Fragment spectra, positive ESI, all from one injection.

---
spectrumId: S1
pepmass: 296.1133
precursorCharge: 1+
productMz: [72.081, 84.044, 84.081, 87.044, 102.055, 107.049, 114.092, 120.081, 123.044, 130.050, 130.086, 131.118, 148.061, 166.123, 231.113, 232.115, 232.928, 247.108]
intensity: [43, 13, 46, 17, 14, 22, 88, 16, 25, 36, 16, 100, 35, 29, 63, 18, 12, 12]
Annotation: Ion formula probably C14H18NO6+. Another ion of the same compound would help confirm this. tR 2.0 min.
Peak assignments: m/z 72.081 C4H10N+; m/z 84.044 C4H6NO+; m/z 84.081 C5H10N+; m/z 87.044 C4H7O2+; m/z 102.055 C4H8NO2+; m/z 107.049 C7H7O+; m/z 114.092 C6H12NO+; m/z 120.081 C8H10N+; m/z 123.044 C7H7O2+; m/z 130.050 C5H8NO3+; m/z 130.086 C6H12NO2+; m/z 148.061 C5H10NO4+; m/z 166.123 C10H16NO+

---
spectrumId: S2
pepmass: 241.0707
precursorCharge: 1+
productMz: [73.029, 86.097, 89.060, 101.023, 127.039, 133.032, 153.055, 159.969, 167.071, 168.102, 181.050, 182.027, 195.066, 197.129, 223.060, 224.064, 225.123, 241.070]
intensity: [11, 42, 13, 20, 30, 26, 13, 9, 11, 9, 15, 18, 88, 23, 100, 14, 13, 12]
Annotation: Losses from the precursor: H2O to 223.060, CH2O2 to 195.066, C2H4O2 to 181.050, C2H2O3 to 167.071. Low-mass fragments fit 153.055 C8H9O3+, 127.039 C6H7O3+, 101.023 C4H5O3+, 89.060 C4H9O2+, 73.029 C3H5O2+. No confident formula. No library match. tR 2.0 min.

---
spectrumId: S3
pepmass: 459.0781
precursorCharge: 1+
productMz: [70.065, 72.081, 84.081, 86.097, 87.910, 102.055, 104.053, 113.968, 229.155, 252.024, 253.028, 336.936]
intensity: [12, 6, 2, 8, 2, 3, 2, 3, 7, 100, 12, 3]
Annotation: Low-mass fragments fit 86.097 C5H12N+, 72.081 C4H10N+, 70.065 C4H8N+. No confident formula. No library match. tR 2.0 min.

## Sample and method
Species: Homo sapiens
Acquired on: Q Exactive
Preparation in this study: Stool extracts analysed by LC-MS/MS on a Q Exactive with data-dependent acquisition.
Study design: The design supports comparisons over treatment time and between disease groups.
Material: feces
Clinical group: Crohn's disease
Time: week 14
Dataset: Untargeted Metabolomics Samples UCSD
Accession: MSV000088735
